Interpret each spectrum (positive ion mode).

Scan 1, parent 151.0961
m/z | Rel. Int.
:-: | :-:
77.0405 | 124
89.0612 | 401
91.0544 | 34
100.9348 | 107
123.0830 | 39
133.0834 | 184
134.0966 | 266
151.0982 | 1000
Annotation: Not annotated. Eluted at 17.9 min.

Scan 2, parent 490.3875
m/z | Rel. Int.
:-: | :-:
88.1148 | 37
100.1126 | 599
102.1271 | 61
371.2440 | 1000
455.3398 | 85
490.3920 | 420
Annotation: Formula candidates: C30H52NO4+ 0.14. Low-mass fragments fit 102.1271 C6H16N+, 100.1126 C6H14N+. Eluted at 17.0 min.

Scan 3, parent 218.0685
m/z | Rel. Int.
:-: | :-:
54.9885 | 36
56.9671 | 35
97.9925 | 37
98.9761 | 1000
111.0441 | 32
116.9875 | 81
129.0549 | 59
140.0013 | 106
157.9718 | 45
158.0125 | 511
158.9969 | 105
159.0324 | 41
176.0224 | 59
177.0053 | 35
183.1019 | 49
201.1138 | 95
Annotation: Probably not a sample metabolite as such: calcium adduct ion, CaC7H16NO4+. (p = 0.62). Eluted at 14.9 min.

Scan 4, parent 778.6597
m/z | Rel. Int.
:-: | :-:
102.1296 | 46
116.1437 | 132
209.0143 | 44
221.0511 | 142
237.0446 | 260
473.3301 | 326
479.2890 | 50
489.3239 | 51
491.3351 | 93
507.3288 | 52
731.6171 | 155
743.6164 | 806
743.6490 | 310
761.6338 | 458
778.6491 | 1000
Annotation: Neutral losses: NH3 to 761.6338. Low-mass fragments fit 116.1437 C7H18N+. Eluted at 11.2 min.

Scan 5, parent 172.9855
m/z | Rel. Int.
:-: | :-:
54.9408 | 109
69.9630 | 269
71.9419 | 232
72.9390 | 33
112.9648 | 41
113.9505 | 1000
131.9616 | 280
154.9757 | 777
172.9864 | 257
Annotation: Likely inorganic or metal-containing ion. (p = 0.80). Eluted at 16.8 min.

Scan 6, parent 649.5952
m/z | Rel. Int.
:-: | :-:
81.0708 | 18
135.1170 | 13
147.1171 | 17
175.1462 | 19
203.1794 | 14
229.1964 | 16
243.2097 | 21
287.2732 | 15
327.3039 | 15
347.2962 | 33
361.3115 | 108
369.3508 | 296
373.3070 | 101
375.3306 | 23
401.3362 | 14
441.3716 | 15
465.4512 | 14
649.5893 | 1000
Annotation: Tentatively the lipid CE 18:2 (C45H76O2, [M+H]+). (p = 0.55). Eluted at 10.7 min.
Assigned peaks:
135.1170: C10H15+
147.1171: C11H15+
203.1794: C15H23+
243.2097: C18H27+
287.2732: C21H35+
327.3039: C24H39+
347.2962: C23H39O2+
361.3115: C24H41O2+
369.3508: C27H45+
441.3716: C30H49O2+
649.5893: C45H77O2+ precursor

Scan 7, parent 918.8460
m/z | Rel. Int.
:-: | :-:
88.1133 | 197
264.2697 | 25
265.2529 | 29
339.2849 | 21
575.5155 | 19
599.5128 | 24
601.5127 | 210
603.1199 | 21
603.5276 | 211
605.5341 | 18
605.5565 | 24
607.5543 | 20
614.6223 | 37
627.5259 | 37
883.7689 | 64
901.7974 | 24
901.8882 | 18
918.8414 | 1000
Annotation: The ion is C58H112NO6+. Eluted at 10.5 min.

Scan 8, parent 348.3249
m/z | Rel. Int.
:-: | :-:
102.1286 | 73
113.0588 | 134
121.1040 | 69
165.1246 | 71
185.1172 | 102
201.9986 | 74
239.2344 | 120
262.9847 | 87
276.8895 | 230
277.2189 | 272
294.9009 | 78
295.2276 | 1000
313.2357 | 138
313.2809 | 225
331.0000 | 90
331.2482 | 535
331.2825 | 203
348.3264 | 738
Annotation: Low-mass fragments fit 102.1286 C6H16N+. Eluted at 11.9 min.

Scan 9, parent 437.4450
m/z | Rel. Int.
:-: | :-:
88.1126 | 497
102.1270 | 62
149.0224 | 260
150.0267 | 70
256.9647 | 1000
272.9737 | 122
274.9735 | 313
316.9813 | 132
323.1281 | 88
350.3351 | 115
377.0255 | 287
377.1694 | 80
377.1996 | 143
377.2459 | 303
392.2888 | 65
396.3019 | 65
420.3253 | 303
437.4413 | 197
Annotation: Low-mass fragments fit 102.1270 C6H16N+, 88.1126 C5H14N+. Eluted at 12.8 min.

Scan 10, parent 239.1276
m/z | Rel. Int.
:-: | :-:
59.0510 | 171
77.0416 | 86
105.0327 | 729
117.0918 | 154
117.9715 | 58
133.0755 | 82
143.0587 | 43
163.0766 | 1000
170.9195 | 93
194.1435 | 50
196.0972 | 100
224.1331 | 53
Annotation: Best ion formula, uncertain: C13H19O4+. This spectrum alone may not be enough to confirm it. Eluted at 17.9 min.

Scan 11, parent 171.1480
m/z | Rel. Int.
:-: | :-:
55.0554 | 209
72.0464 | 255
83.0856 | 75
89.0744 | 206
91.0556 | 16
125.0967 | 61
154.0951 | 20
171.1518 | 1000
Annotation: Low-mass fragments fit 125.0967 C8H13O+, 83.0856 C6H11+. Eluted at 18.0 min.

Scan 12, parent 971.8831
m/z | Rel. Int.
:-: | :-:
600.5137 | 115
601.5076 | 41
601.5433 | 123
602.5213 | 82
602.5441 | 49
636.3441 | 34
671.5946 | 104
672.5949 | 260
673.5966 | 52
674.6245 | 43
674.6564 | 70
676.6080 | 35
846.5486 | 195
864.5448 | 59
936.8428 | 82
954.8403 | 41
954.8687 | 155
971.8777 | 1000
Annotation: Best ion formula, uncertain: C62H116NO6+. What was isolated is the M+1 isotope of that ion. (p = 0.65). Eluted at 11.0 min.

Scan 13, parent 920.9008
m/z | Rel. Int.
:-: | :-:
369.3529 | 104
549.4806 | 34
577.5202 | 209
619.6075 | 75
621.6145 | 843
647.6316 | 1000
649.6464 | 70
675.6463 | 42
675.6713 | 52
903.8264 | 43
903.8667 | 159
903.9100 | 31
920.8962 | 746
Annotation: Best ion formula, uncertain: C59H118NO5+. Eluted at 11.9 min.
Assigned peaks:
369.3529: C27H45+
621.6145: C41H81O3+
647.6316: C43H83O3+
649.6464: C43H85O3+
920.8962: C59H118NO5+ precursor

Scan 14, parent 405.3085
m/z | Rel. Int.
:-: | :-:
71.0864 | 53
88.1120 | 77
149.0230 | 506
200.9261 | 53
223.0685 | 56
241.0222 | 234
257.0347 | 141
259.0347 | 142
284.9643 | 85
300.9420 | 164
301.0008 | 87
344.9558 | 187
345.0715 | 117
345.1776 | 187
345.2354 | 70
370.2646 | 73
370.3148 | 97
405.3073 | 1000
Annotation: Low-mass fragments fit 88.1120 C5H14N+, 71.0864 C5H11+. Eluted at 14.4 min.

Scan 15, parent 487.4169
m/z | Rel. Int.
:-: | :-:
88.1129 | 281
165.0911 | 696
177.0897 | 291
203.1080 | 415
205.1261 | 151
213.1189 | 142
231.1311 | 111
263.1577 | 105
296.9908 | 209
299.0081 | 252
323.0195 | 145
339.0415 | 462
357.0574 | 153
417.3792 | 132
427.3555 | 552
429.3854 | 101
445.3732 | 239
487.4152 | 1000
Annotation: Best ion formula, uncertain: C32H55O3+. This scan alone may not settle the call. Eluted at 12.2 min.

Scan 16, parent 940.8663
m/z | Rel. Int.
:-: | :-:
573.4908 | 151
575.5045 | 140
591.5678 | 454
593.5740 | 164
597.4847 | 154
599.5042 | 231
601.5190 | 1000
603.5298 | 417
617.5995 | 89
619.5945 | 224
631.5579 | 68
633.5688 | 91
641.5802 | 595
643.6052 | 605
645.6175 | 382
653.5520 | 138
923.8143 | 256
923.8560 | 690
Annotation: Best ion formula, uncertain: C61H114NO5+. Eluted at 11.2 min.
Assigned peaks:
575.5045: C37H67O4+
591.5678: C39H75O3+
599.5042: C39H67O4+
601.5190: C39H69O4+
643.6052: C43H79O3+
645.6175: C43H81O3+

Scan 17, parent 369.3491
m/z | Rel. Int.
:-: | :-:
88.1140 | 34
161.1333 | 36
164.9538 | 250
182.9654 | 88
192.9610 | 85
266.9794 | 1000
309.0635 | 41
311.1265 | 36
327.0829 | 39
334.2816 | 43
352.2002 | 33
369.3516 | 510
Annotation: Best ion formula, uncertain: C27H45+. This spectrum alone may not be enough to confirm it. Eluted at 15.8 min.

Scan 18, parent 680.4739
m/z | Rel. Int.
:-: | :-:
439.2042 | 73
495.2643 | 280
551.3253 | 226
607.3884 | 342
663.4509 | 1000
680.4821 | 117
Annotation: [M+NH4]+ of C42H63O4P; probably Tris(2,4-di-tert-butylphenyl)phosphate, CC(C)(C)c1ccc(OP(=O)(Oc2ccc(C(C)(C)C)cc2C(C)(C)C)Oc2ccc(C(C)(C)C)cc2C(C)(C)C)c(C(C)(C)C)c1 or a near isomer. (p = 0.78). Eluted at 15.4 min.
Candidates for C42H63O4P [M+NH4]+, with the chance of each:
0.36 Tris(2,4-di-tert-butylphenyl)phosphate, CC(C)(C)c1ccc(OP(=O)(Oc2ccc(C(C)(C)C)cc2C(C)(C)C)Oc2ccc(C(C)(C)C)cc2C(C)(C)C)c(C(C)(C)C)c1
0.04 tris(3,5-ditert-butylphenyl) phosphate, CC(C)(C)c1cc(OP(=O)(Oc2cc(C(C)(C)C)cc(C(C)(C)C)c2)Oc2cc(C(C)(C)C)cc(C(C)(C)C)c2)cc(C(C)(C)C)c1
0.60 not listed
Assigned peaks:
439.2042: C26H32O4P+
495.2643: C30H40O4P+ (C12H27N lost)
551.3253: C34H48O4P+ (C8H19N lost)
607.3884: C38H56O4P+ (C4H11N lost)
663.4509: C42H64O4P+ (NH3 lost)
680.4821: C42H67NO4P+ precursor

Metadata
Organism: Homo sapiens
Material: plasma
Clinical group: control
Study: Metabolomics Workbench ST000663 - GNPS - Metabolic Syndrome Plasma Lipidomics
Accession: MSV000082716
